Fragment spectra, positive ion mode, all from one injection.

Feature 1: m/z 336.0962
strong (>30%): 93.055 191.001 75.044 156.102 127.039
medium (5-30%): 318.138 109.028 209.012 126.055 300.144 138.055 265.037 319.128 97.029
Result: Ion formula probably C9H22NO10S+. This scan alone may not settle the call. Observed at 0.8 min.
Peak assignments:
75.044 C3H7O2+
93.055 C3H9O3+
97.029 C5H5O2+
109.028 C6H5O2+
127.039 C6H7O3+
156.102 C8H14NO2+
191.001 C6H7O5S+
209.012 C6H9O6S+
265.037 C9H13O7S+ loss of H9NO3

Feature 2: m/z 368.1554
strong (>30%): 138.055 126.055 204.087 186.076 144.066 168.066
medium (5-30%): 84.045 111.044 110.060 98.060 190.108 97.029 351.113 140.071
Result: [M+H]+ of C14H25NO10; a weak lead is CC(=O)NC1C(OC2OC(C)C(O)C(O)C2O)OC(CO)C(O)C1O or something close to it. Observed at 0.8 min.
Peak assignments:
84.045 C4H6NO+
97.029 C5H5O2+
98.060 C5H8NO+
110.060 C6H8NO+
111.044 C6H7O2+
126.055 C6H8NO2+
138.055 C7H8NO2+
140.071 C7H10NO2+
144.066 C6H10NO3+
168.066 C8H10NO3+
186.076 C8H12NO4+
190.108 C8H16NO4+
204.087 C8H14NO5+

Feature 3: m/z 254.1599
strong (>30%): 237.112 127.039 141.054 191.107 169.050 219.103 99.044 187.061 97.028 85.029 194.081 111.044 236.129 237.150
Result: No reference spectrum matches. No confident formula. Observed at 0.9 min.

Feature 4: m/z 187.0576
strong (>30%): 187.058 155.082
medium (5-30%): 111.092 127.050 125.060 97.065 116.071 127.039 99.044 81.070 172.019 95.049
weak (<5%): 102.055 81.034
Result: Ion C6H12NaO5+, likely [M+Na]+ of C6H12O5; structure open. Observed at 0.9 min.

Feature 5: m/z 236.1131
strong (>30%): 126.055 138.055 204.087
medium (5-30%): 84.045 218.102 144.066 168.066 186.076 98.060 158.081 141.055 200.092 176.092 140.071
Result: Likely Methyl 2-acetamido-2-deoxy-glucopyranoside, COC1OC(CO)C(O)C(O)C1NC(C)=O or a close isomer (C9H17NO6, [M+H]+). Class: Organooxygen compounds. Observed at 0.9 min.
Peak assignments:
84.045 C4H6NO+
98.060 C5H8NO+
126.055 C6H8NO2+
138.055 C7H8NO2+ loss of C2H10O4
140.071 C7H10NO2+ loss of C2H8O4
141.055 C7H9O3+ loss of C2H9NO3
144.066 C6H10NO3+ loss of C3H8O3
158.081 C7H12NO3+ loss of C2H6O3
168.066 C8H10NO3+ loss of CH8O3
176.092 C7H14NO4+ loss of C2H4O2
186.076 C8H12NO4+ loss of CH6O2
200.092 C9H14NO4+ loss of 2 H2O
204.087 C8H14NO5+ loss of CH4O
218.102 C9H16NO5+ loss of H2O

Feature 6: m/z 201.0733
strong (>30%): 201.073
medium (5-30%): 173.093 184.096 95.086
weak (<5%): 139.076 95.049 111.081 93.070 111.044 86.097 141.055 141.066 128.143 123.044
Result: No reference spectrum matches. No confident formula. By mass alone: 141.066 C6H9N2O2+. Observed at 1.0 min.

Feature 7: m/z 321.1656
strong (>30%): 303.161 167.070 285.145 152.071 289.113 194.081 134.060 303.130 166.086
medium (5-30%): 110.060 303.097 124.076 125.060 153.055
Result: Ion C13H25N2O7+, likely [M+H]+ of C13H24N2O7; structure open. This scan alone may not settle the call. Observed at 1.0 min.
Peak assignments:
110.060 C6H8NO+
124.076 C7H10NO+
125.060 C7H9O2+
134.060 C8H8NO+
152.071 C8H10NO2+
153.055 C8H9O3+
166.086 C9H12NO2+
167.070 C9H11O3+
194.081 C10H12NO3+
285.145 C13H21N2O5+ loss of 2 H2O

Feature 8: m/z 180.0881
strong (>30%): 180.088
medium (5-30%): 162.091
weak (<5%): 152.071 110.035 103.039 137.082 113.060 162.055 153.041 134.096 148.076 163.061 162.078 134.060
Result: Ion C7H10N5O+, likely [M+H]+ of C7H9N5O; structure open. Observed at 1.0 min.

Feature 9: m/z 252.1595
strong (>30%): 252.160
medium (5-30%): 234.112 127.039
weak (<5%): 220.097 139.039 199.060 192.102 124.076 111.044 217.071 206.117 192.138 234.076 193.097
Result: Ion formula C14H22NO3+; adduct and structure open. Observed at 1.1 min.
Peak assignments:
111.044 C6H7O2+
124.076 C7H10NO+
127.039 C6H7O3+
139.039 C7H7O3+
192.102 C11H14NO2+ loss of C3H8O
192.138 C12H18NO+ loss of C2H4O2
206.117 C12H16NO2+ loss of C2H6O
252.160 precursor

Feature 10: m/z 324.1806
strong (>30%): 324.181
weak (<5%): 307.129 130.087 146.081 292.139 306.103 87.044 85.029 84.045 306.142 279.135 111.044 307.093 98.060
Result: Ion formula probably C17H26NO5+. This ion alone may not settle the call. Observed at 1.1 min.
Peak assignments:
84.045 C4H6NO+
85.029 C4H5O2+
87.044 C4H7O2+
98.060 C5H8NO+
111.044 C6H7O2+
130.087 C6H12NO2+
146.081 C6H12NO3+
324.181 precursor

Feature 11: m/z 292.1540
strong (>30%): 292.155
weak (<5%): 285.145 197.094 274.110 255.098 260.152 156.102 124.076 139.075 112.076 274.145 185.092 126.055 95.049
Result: Ion formula probably C16H22NO4+. This scan alone may not settle the call. Observed at 1.1 min.
Peak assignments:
95.049 C6H7O+
112.076 C6H10NO+
124.076 C7H10NO+
126.055 C6H8NO2+
139.075 C8H11O2+
156.102 C8H14NO2+
292.155 precursor

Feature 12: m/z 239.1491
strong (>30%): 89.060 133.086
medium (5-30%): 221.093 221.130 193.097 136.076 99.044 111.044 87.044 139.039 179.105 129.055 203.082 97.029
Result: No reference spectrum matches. Tentative formulas, best first: C10H23O6+ (score 0.46, explains 52%). By mass alone: 136.076 C8H10NO+, 133.086 C6H13O3+, 89.060 C4H9O2+. Commonly read as 133.086 (polyethylene glycol unit), 89.060 (polyethylene glycol unit), though other structures fit. Observed at 1.1 min.

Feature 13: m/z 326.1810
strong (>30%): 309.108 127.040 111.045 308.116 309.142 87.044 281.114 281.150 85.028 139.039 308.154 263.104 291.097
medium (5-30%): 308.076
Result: Ion formula probably C13H28NO8+. This spectrum alone may not be enough to confirm it. Observed at 1.2 min.
Peak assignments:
85.028 C4H5O2+
87.044 C4H7O2+
111.045 C6H7O2+
127.040 C6H7O3+
139.039 C7H7O3+
Ranked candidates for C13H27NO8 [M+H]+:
NC(=O)OCCOCCOCCOCCOCCOCCO 0.35
something else 0.65

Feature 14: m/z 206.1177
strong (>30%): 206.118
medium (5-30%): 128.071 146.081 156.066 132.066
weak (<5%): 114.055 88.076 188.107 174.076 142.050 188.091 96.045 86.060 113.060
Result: Ion formula probably C12H16NO2+. Observed at 1.3 min.

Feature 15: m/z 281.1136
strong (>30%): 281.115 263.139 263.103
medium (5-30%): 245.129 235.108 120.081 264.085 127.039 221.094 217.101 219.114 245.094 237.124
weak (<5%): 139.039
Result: Ion formula C13H17N2O5+; adduct and structure open. This scan alone may not settle the call. Observed at 1.3 min.

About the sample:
Source given for the study: Ocean Environmental Samples
MS platform: Q Exactive
Method: Q Exactive
Dataset: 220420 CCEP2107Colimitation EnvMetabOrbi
Tags: Ocean
